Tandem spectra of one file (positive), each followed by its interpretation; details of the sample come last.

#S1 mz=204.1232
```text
85.030;100 [C4H5O2+],
100.023;5,
110.072;8,
114.062;6,
114.997;5,
124.085;13,
133.007;5,
144.105;12,
170.093;7,
204.124;8 [C9H18NO4+ precursor]
```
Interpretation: Ion formula C9H18NO4+; adduct and structure open. This scan alone may not settle the call. Eluted at 17 s.

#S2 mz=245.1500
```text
70.067;11,
85.029;5 [C4H5O2+],
100.076;13 [C5H10NO+],
113.035;28 [C4H5N2O2+],
114.056;22 [C5H8NO2+],
116.072;9,
140.070;11 [C7H10NO2+],
174.993;3,
192.999;7,
245.150;100 [C11H21N2O4+ precursor]
```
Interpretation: C11H21N2O4+; most likely C11H21N2O4 as [M]+. No structure assigned. This scan alone may not settle the call. Eluted at 20 s.
Structure candidates for C11H21N2O4 [M]+, most likely first: C[N+](C)(C)C(CO)C(=O)N1CCCC1C(=O)O (in silico) 0.16; not listed 0.84

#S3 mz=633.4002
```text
189.162;20,
191.179;100 [C14H23+],
192.183;27,
203.180;81 [C15H23+],
204.184;15,
205.193;16,
235.178;12,
249.184;43,
439.359;47 [C30H47O2+],
440.361;17
```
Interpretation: C36H57O9+; most likely C36H56O9 as [M+H]+. No structure assigned. This scan alone may not settle the call. Eluted at 328 s.

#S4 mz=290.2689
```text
88.076;14 [C4H10NO+],
118.089;10,
149.013;5,
242.248;100 [C15H32NO+],
243.253;16,
290.269;43 [C16H36NO3+ precursor]
```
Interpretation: C16H36NO3+; most likely C16H35NO3 as [M+H]+. No structure assigned. Class: Organonitrogen compounds. Eluted at 349 s.
Structure candidates for C16H35NO3 [M+H]+, most likely first: N,N-bis(2-hydroxyethyl)dodecan-1-amine oxide, CCCCCCCCCCCC[N+]([O-])(CCO)CCO 0.46; not listed 0.54

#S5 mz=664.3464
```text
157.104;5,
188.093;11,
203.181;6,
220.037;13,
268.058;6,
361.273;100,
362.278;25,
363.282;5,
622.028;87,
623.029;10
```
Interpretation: C31H55NO12P+; most likely C31H54NO12P as [M+H]+. No structure assigned. Eluted at 393 s.

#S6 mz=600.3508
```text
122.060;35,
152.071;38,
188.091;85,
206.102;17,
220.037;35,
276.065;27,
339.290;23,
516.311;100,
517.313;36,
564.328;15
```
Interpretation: By mass alone: 152.071 C8H10NO2+, 122.060 C7H8NO+. Eluted at 417 s.

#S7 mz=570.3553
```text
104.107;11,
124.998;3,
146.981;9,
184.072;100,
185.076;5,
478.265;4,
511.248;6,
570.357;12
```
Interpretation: Ion formula C30H53NO7P+; adduct and structure open. This scan alone may not settle the call. Eluted at 419 s.

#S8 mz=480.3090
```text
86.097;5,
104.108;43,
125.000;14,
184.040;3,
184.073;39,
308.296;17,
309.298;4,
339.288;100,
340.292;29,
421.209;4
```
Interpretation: Ion formula C23H47NO7P+; adduct and structure open. Eluted at 429 s.

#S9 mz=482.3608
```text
86.097;16 [C5H12N+],
104.108;57 [C5H14NO+],
125.000;36 [C2H6O4P+],
181.026;24 [C5H10O5P+],
184.074;100,
185.077;7,
240.099;26 [C8H19NO5P+],
339.288;6,
480.345;96,
482.360;16 [C24H53NO6P+ precursor]
```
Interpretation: Likely the lipid LPC O-16:0 (C24H52NO6P, [M+H]+). Eluted at 430 s.

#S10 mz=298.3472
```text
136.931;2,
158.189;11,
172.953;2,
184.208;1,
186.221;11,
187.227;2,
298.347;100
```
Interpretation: Ion formula C20H44N+; adduct and structure open. This scan alone may not settle the call. Eluted at 439 s.

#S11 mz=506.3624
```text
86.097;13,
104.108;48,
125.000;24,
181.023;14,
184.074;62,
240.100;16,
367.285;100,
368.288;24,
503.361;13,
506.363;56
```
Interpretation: Ion formula C26H53NO6P+; adduct and structure open. Eluted at 441 s.

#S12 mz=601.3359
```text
155.011;11 [C3H8O5P+],
173.020;3,
261.037;4,
267.269;3,
335.072;3,
341.306;100 [C21H41O3+],
342.309;26,
343.310;4
```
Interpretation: Likely the lipid LPI 18:0 (C27H53O12P, [M+H]+). Eluted at 444 s.

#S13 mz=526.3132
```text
88.040;7 [C3H6NO2+],
98.984;6 [H4O4P+],
155.010;15 [C3H8O5P+],
173.021;10 [C3H10O6P+],
184.073;52,
185.077;4,
341.306;100 [C21H41O3+],
342.308;24,
354.300;14,
355.304;4
```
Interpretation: A weak lead: LPS 18:0, C24H48NO9P, [M+H]+. Eluted at 449 s.

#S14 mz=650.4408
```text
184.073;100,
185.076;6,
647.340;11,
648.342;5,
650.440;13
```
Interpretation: A weak lead: PC 25:1;O, C33H64NO9P, [M+H]+. Eluted at 482 s.

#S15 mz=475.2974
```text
251.047;81 [C12H12O4P+],
252.047;7,
307.108;100,
308.112;13,
363.173;88 [C20H28O4P+],
364.177;21,
419.237;7 [C24H36O4P+]
```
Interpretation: C28H44O4P+; most likely C28H43O4P as [M+H]+. No structure assigned. Eluted at 497 s.
Structure candidates for C28H43O4P [M+H]+, most likely first: bis(2,4-ditert-butylphenyl) hydrogen phosphate, CC(C)(C)c1ccc(OP(=O)(O)Oc2ccc(C(C)(C)C)cc2C(C)(C)C)c(C(C)(C)C)c1 0.30; bis(2,6-ditert-butylphenyl) hydrogen phosphate, CC(C)(C)c1cccc(C(C)(C)C)c1OP(=O)(O)Oc1c(C(C)(C)C)cccc1C(C)(C)C 0.07; CC(C)(C)CC(C)(C)c1ccc(OP(=O)(O)Oc2ccc(C(C)(C)CC(C)(C)C)cc2)cc1 0.04; bis(3,5-ditert-butylphenyl) hydrogen phosphate, CC(C)(C)c1cc(OP(=O)(O)Oc2cc(C(C)(C)C)cc(C(C)(C)C)c2)cc(C(C)(C)C)c1 0.03; not listed 0.56

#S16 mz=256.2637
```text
88.076;13 [C4H10NO+],
102.092;5 [C5H12NO+],
116.106;5 [C6H14NO+],
130.122;2,
144.135;2,
149.007;2,
158.156;3,
172.171;2 [C10H22NO+],
256.264;100 [C16H34NO+ precursor]
```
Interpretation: Tentatively Palmitamide, CCCCCCCCCCCCCCCC(N)=O or a related isomer (C16H33NO, [M+H]+). Class: Fatty Acyls. This scan alone may not settle the call. Eluted at 498 s.
Structure candidates for C16H33NO [M+H]+, most likely first: Palmitamide, CCCCCCCCCCCCCCCC(N)=O 0.44; N-methylpentadecanamide, CCCCCCCCCCCCCCC(=O)NC 0.04; not listed 0.52

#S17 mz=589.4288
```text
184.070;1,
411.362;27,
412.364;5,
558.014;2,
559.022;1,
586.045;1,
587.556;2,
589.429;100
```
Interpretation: Tentatively CCCCCCCCCCCCCCOCCOCCOCCOCCOCCOCCOCCOCCO or a related isomer (C30H62O9, [M+Na]+). Another ion of the same compound would help confirm this. Eluted at 509 s.

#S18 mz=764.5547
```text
146.982;50 [C2H5NaO4P+],
184.074;100,
185.077;10,
279.267;11 [C17H36NaO+],
559.508;10,
581.490;8,
705.484;66 [C39H71NaO7P+],
706.486;36,
707.493;9,
764.557;69 [C42H80NNaO7P+ precursor]
```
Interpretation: Best ion formula, uncertain: C42H80NNaO7P+. Eluted at 535 s.

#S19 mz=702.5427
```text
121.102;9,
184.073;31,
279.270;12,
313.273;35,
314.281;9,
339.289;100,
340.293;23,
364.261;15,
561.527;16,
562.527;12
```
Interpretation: Ion formula C39H77NO7P+; adduct and structure open. Eluted at 556 s.

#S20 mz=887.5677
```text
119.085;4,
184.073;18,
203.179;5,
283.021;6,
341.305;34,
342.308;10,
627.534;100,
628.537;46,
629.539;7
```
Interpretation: Ion formula C47H84O13P+; adduct and structure open. Eluted at 558 s.

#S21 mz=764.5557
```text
146.981;7 [C2H5NaO4P+],
184.074;100,
185.077;5,
705.482;10 [C39H71NaO7P+],
706.486;5,
764.556;10 [C42H80NNaO7P+ precursor]
```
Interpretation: Best ion formula, uncertain: C42H80NNaO7P+. Eluted at 571 s.

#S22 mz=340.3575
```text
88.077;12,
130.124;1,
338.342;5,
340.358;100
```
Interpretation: Best ion formula, uncertain: C22H46NO+. Eluted at 600 s.

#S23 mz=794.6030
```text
146.981;7,
184.073;100,
185.078;5,
606.556;6,
655.566;13 [C43H75O4+],
656.573;4 [C39H79NO4P+],
733.512;12,
734.516;5,
792.584;9,
794.604;9 [C46H85NO7P+ precursor]
```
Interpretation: Best ion formula, uncertain: C46H85NO7P+. Class: Glycerophospholipids. Eluted at 608 s.

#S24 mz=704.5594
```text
109.103;4,
121.101;3,
184.073;100,
185.078;7,
313.273;8,
339.289;19,
364.267;4,
563.541;45 [C37H71O3+],
564.542;18,
565.556;5 [C37H73O3+]
```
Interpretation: Best ion formula, uncertain: C39H79NO7P+. Class: Glycerophospholipids. Eluted at 610 s.

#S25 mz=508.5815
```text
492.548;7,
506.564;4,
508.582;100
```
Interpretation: Best ion formula, uncertain: C35H74N+. This scan alone may not settle the call. Eluted at 616 s.

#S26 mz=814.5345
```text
146.983;3 [C2H5NaO4P+],
184.073;74,
185.078;4,
475.287;3,
533.332;3,
629.552;3,
752.530;2,
791.527;4,
811.610;3,
814.533;100 [C45H78NNaO8P+ precursor]
```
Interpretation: Best ion formula, uncertain: C45H78NNaO8P+. Class: Glycerophospholipids. Another ion of the same compound would help confirm this. Eluted at 635 s.

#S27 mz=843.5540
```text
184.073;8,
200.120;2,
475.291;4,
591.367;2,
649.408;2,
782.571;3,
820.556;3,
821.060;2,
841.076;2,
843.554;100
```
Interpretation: Unknown. Eluted at 643 s.

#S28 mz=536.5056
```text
250.253;12 [C17H32N+],
256.261;4,
262.212;5,
262.253;100 [C18H32N+],
263.257;12,
280.263;10 [C18H34NO+],
282.279;18 [C18H36NO+],
283.287;4,
299.303;6,
534.578;6
```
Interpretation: A weak lead: Cer 34:2;O2, C34H65NO3, [M+H]+. Eluted at 651 s.

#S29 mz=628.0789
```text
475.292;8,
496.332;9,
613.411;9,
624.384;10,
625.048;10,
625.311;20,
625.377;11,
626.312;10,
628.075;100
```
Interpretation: Likely inorganic or metal-containing ion. This scan alone may not settle the call. Eluted at 675 s.

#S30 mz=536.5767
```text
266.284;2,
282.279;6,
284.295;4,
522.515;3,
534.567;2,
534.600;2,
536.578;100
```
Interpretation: Best ion formula, uncertain: C36H74NO+. Eluted at 697 s.

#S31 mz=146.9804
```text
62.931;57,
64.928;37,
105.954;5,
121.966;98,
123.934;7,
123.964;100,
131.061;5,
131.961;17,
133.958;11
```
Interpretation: Likely inorganic or metal-containing ion. Eluted at 705 s.

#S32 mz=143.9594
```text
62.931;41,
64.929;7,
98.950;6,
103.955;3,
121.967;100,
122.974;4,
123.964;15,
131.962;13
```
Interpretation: Likely inorganic or metal-containing ion. Eluted at 733 s.

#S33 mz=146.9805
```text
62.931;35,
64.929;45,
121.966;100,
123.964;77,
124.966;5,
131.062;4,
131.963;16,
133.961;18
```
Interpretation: Likely inorganic or metal-containing ion. Eluted at 734 s.

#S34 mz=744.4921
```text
184.076;17,
568.367;6 [C33H54NaO4P+•],
729.142;5,
729.500;7,
741.484;5,
744.494;100 [C41H72NNaO7P+ precursor]
```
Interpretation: Best ion formula, uncertain: C41H72NNaO7P+. Class: Glycerophospholipids. This scan alone may not settle the call. Eluted at 761 s.

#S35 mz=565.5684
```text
281.296;19 [C18H37N2+],
282.279;95 [C18H36NO+],
283.283;20,
299.305;25,
300.309;6,
309.325;17,
310.311;100 [C20H40NO+],
311.315;21,
327.337;23 [C20H43N2O+],
565.569;10 [C36H73N2O2+ precursor]
```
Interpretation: Tentatively N-[2-(hexadecanoylamino)ethyl]octadecanamide, CCCCCCCCCCCCCCCCCC(=O)NCCNC(=O)CCCCCCCCCCCCCCC or a related isomer (C36H72N2O2, [M+H]+). Class: Fatty Acyls. Eluted at 784 s.
Structure candidates for C36H72N2O2 [M+H]+, most likely first: N-[2-(hexadecanoylamino)ethyl]octadecanamide, CCCCCCCCCCCCCCCCCC(=O)NCCNC(=O)CCCCCCCCCCCCCCC 0.64; not listed 0.36

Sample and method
Source given for the study: food metagenome
MS platform: maXis
Preparation in this study: Food samples extracted following Global FoodOmics protocol; analysed by untargeted LC-MS/MS on a maXis qTOF instrument; injection volume and dilution vary.
This injection: material: pork 11; method: dilution 5x
Title: GFOP - subsets - Qemistree
Accession: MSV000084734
